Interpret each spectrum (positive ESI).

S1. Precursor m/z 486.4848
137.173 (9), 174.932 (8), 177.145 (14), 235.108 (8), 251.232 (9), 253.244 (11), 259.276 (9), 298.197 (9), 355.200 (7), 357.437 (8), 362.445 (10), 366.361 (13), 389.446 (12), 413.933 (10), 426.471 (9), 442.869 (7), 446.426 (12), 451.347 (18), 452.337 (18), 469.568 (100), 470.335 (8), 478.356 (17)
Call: Ion formula probably C30H64NO3+. A better scan would help confirm this. Retention time: 3688 s.

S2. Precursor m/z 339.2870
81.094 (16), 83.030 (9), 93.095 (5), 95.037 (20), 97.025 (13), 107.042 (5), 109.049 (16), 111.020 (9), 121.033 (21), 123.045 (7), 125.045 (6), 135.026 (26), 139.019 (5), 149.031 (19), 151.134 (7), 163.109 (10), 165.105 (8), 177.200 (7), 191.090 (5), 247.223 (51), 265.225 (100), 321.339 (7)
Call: Ion formula probably C21H39O3+. A better scan would help confirm this. Some main peaks are unassigned, so the spectrum may be mixed. Retention time: 3690 s.

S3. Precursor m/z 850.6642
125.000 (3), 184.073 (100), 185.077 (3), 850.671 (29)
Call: Likely formula C50H92NO7P ([M+H]+, ion C50H93NO7P+). Confidence 0.79. Retention time: 3693 s.

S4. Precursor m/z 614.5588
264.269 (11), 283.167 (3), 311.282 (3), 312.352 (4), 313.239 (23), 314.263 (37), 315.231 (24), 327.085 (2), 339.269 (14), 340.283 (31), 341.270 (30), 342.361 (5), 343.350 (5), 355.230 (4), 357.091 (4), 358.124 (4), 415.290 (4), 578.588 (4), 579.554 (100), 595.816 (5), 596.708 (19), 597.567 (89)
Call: Likely inorganic or metal-containing ion. A better scan would help confirm this. Confidence 0.78. Retention time: 3696 s.

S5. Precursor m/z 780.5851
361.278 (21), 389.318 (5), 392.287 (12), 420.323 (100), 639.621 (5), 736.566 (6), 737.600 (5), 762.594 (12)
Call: Ion formula probably C45H83NO7P+. Confidence 0.82. Retention time: 3699 s.

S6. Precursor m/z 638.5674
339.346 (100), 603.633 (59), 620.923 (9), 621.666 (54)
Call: Likely inorganic or metal-containing ion. Confidence 0.80. Retention time: 3700 s.

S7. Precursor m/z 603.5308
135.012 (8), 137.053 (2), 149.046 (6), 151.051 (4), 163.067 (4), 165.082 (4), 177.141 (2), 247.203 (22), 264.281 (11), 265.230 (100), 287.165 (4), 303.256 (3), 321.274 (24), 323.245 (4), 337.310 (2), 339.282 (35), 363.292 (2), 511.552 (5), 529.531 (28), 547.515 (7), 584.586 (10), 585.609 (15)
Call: Losses from the precursor: C2H2O3 to 529.531. Ion formula probably C39H71O4+. Retention time: 3705 s.

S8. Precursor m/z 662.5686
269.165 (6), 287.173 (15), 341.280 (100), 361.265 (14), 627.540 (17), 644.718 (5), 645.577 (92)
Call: Ion formula probably C41H76NO5+. A better scan would help confirm this. Some main peaks are unassigned, so the spectrum may be mixed. Retention time: 3710 s.

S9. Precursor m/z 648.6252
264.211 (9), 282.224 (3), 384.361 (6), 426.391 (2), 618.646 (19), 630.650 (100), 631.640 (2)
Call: Ion formula C42H82NO3+; adduct and structure open. A better scan would help confirm this. Some main peaks are unassigned, so the spectrum may be mixed. Retention time: 3713 s.

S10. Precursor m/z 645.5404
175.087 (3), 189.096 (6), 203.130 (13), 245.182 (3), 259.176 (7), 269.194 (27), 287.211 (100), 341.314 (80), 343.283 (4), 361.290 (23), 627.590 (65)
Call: Ion formula probably C41H73O5+. A better scan would help confirm this. Some main peaks are unassigned, so the spectrum may be mixed. Retention time: 3717 s.

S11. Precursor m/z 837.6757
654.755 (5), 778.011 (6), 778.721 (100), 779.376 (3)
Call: Ion formula C47H95N2NaO6P+; adduct and structure open. A better scan would help confirm this. Retention time: 3718 s.

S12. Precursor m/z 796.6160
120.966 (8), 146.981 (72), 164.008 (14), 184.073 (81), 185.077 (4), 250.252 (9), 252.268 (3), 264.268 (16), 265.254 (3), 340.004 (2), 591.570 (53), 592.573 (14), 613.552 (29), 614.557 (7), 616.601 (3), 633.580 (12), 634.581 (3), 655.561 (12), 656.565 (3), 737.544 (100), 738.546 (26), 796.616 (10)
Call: Fragments: 737.544 C41H79NaO7P+, 591.570 C39H75O3+, 146.981 C2H5NaO4P+. Ion formula probably C44H88NNaO7P+. Confidence 0.80. Retention time: 3728 s.

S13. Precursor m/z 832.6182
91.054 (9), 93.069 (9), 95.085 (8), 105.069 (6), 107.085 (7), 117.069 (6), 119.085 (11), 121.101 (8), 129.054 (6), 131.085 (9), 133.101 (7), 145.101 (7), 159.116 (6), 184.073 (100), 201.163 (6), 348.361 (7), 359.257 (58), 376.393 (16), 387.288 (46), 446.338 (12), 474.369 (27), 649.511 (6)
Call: Peaks explained: 474.369 C26H53NO4P+, 387.288 C25H39O3+, 359.257 C23H35O3+, 184.073 C5H15NO4P+. Ion formula probably C49H87NO7P+. Confidence 0.59. Retention time: 3730 s.

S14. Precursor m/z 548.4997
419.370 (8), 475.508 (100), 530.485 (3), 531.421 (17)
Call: Ion formula C35H66NO3+; adduct and structure open. A better scan would help confirm this. Retention time: 3738 s.

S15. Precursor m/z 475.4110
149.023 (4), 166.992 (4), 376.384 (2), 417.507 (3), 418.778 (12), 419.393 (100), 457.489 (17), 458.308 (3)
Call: Ion formula probably C31H55O3+. A better scan would help confirm this. Some main peaks are unassigned, so the spectrum may be mixed. Retention time: 3743 s.

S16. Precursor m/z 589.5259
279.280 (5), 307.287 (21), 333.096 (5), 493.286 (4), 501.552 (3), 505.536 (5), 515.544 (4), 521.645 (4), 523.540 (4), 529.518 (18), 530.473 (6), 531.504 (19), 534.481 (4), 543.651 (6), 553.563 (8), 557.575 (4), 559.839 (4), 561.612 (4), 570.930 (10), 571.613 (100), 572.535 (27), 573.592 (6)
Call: Likely inorganic or metal-containing ion. Confidence 0.65. Retention time: 3748 s.

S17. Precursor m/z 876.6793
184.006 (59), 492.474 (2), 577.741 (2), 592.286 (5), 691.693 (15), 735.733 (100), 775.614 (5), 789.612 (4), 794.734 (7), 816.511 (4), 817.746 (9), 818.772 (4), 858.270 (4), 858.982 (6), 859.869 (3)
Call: Ion formula probably C52H95NO7P+. A better scan would help confirm this. Retention time: 3753 s.

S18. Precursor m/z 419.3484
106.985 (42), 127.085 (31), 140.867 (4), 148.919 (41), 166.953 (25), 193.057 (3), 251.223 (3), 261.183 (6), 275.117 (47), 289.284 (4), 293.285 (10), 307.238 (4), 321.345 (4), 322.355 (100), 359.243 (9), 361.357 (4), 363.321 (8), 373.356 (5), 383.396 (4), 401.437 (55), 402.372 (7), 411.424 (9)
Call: Ion formula probably C27H47O3+. A better scan would help confirm this. Some main peaks are unassigned, so the spectrum may be mixed. Retention time: 3754 s.

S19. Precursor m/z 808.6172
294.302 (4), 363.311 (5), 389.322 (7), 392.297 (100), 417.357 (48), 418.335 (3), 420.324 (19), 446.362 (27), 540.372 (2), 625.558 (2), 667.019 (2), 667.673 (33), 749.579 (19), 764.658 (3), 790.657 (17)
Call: Ion formula probably C47H87NO7P+. Retention time: 3756 s.

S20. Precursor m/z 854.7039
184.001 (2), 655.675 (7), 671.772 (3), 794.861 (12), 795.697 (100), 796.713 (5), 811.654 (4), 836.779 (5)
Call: Ion formula probably C47H98N3NaO6P+. This ion alone may not settle the call. Retention time: 3764 s.

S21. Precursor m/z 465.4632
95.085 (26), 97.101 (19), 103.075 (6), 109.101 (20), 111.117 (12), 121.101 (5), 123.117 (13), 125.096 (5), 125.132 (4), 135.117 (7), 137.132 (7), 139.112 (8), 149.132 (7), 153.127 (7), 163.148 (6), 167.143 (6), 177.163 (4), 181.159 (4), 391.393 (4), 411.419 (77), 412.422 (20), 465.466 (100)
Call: Ion formula probably C31H61O2+. This ion alone may not settle the call. Confidence 0.53. Retention time: 3764 s.

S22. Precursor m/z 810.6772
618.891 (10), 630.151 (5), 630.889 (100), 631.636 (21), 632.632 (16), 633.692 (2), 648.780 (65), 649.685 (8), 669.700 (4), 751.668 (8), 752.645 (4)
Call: Peaks explained: 649.685 C44H89O2+, 632.632 C42H82NO2+, 631.636 C43H83O2+. Ion formula probably C48H92NO8+. Some main peaks are unassigned, so the spectrum may be mixed. Retention time: 3766 s.

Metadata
Organism or sample type: Homo sapiens
Instrument: LTQ Orbitrap Velos
Preparation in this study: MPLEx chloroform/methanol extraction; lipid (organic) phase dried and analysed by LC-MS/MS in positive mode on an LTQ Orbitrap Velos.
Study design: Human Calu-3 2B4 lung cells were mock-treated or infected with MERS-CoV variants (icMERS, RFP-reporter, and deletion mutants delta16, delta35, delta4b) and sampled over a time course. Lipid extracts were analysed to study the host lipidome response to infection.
Run details: material: Calu-3 2B4 cells; method: lipidomics, positive mode; treatment: MERS-CoV expressing RFP infection; time: 3 hours
Title: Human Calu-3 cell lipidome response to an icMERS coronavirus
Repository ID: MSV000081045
